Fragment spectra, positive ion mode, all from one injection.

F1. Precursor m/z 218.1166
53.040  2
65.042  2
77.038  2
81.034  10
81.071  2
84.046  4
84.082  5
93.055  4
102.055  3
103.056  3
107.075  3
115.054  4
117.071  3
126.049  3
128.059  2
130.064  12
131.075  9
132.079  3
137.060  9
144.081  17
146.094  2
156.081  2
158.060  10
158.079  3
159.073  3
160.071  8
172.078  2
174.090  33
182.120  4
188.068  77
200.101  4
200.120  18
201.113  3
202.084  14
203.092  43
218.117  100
Tentative composition C13H16NO2+. Another ion of the same compound would help confirm this. Elutes at 193 s.

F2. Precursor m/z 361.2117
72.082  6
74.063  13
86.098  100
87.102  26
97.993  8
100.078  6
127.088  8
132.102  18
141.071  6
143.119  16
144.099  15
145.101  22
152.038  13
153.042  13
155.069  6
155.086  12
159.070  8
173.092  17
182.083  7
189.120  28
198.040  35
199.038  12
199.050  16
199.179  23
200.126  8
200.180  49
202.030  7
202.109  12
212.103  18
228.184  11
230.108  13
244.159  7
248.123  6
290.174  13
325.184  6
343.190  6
By mass alone: 155.086 C12H11+, 145.101 C11H13+, 127.088 C6H11N2O+, 72.082 C4H10N+. Elutes at 196 s.

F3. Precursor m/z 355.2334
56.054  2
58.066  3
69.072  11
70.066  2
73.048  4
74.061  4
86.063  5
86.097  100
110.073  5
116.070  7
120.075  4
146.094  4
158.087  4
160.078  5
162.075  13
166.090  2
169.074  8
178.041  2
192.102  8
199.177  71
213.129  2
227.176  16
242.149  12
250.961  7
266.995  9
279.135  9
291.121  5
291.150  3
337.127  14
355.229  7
By mass alone: 116.070 C5H10NO2+, 86.097 C5H12N+. Commonly read as 86.097 (leucine or isoleucine immonium), though other structures fit. Elutes at 196 s.

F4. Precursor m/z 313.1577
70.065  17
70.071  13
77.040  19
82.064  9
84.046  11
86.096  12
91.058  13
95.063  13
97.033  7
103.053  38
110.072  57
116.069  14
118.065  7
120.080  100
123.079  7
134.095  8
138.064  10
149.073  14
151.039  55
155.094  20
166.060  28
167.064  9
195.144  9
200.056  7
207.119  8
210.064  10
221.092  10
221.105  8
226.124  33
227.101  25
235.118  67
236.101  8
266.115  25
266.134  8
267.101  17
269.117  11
By mass alone: 118.065 C8H8N+, 86.096 C5H12N+, 70.065 C4H8N+. Commonly read as 70.065 (proline immonium), though other structures fit. Elutes at 194 s.

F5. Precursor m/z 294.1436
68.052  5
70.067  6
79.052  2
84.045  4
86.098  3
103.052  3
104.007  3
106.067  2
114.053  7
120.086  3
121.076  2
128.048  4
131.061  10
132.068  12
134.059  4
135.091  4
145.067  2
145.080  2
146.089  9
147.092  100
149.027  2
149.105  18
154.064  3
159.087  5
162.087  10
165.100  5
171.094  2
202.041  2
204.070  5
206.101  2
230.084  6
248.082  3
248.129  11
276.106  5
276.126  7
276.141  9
By mass alone: 147.092 C9H11N2+. Formula candidates: C14H20N3O4+ 0.22. Elutes at 199 s.

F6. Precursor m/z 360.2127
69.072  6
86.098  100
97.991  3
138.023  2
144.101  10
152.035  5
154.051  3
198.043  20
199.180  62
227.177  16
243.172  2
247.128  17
Composition C16H30N3O6+; not identified further. Elutes at 195 s.

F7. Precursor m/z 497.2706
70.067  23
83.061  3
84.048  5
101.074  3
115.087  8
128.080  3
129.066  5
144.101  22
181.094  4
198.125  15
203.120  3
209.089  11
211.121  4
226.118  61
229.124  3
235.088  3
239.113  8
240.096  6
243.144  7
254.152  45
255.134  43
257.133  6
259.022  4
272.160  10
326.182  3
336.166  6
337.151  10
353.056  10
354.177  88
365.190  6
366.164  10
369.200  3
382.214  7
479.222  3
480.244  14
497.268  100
Losses from the precursor: NH3 to 480.244. By mass alone: 115.087 C5H11N2O+. Formula candidates: C22H37N6O7+ 0.13. Elutes at 193 s.

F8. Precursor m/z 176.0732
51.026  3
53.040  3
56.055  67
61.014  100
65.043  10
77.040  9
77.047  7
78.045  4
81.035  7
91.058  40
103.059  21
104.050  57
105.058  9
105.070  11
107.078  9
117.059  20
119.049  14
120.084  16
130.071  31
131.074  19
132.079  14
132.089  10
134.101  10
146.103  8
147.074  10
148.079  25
Losses from the precursor: CO to 148.079. By mass alone: 81.035 C5H5O+. Elutes at 196 s.

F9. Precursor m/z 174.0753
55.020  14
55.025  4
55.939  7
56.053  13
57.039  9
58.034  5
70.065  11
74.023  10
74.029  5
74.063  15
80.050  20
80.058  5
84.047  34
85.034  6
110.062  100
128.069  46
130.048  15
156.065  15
Losses from the precursor: H2O to 156.065. By mass alone: 80.050 C5H6N+, 74.023 C2H4NO2+, 70.065 C4H8N+. Elutes at 197 s.

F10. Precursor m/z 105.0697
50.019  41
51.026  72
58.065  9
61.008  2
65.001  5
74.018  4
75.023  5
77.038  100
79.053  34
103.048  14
Tentative composition C8H9+. May be an in-source fragment. Elutes at 195 s.
Peak formulas, by exact mass: 79.053 C6H7+ (C2H2 lost); 77.038 C6H5+ (C2H4 lost)

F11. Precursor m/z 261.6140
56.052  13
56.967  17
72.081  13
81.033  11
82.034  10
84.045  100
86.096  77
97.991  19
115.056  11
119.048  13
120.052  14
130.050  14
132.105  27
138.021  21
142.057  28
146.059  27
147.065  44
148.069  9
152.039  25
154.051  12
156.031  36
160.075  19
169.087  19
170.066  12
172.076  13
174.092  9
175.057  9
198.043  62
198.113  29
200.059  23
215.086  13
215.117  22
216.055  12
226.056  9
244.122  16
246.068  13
Unknown. Elutes at 197 s.

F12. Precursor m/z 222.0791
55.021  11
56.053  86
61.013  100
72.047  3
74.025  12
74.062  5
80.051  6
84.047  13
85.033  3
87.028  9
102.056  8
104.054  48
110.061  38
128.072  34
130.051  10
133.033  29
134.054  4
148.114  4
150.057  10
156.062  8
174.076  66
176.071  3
Likely formula C8H15NO4S ([M+H]+, ion C8H16NO4S+). Elutes at 197 s.

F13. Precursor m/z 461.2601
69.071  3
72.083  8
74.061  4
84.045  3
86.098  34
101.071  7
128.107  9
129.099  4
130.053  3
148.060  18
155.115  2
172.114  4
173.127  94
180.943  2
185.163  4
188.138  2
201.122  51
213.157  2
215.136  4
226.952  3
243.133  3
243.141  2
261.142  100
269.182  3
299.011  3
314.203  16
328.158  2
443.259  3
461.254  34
By mass alone: 101.071 C4H9N2O+, 86.098 C5H12N+. Commonly read as 86.098 (leucine or isoleucine immonium), though other structures fit. Elutes at 195 s.

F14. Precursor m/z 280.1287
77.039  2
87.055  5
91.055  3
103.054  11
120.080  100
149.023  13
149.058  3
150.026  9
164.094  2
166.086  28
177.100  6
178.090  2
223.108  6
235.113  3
Likely Gly-Gly-Phe, NCC(=O)NCC(=O)NC(Cc1ccccc1)C(=O)O or a close isomer (C13H17N3O4, [M+H]+). Class: Carboxylic acids and derivatives. Elutes at 197 s.
Ranked candidates for C13H17N3O4 [M+H]+: Gly-Gly-Phe, NCC(=O)NCC(=O)NC(Cc1ccccc1)C(=O)O: 0.72; other: 0.28
Peak formulas, by exact mass: 223.108 C11H15N2O3+ (C2H3NO lost); 166.086 C9H12NO2+; 149.023 C8H5O3+; 120.080 C8H10N+; 103.054 C8H7+; 87.055 C3H7N2O+

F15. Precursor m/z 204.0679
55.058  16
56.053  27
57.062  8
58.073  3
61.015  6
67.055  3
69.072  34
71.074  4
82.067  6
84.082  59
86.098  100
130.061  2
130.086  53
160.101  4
Tentative composition C8H14NO3S+. Another ion of the same compound would help confirm this. Elutes at 196 s.

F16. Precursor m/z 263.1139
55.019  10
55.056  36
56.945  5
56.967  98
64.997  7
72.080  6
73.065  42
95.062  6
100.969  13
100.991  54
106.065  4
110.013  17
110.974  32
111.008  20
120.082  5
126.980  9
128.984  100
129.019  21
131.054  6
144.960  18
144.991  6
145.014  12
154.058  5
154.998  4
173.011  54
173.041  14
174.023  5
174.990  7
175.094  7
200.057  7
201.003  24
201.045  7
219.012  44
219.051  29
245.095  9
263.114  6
By mass alone: 72.080 C4H10N+. Elutes at 196 s.

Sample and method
Source given for the study: vinegar
Instrument: Agilent 5977B,  TripleTOF5600
Material: commercial vinegar
Study: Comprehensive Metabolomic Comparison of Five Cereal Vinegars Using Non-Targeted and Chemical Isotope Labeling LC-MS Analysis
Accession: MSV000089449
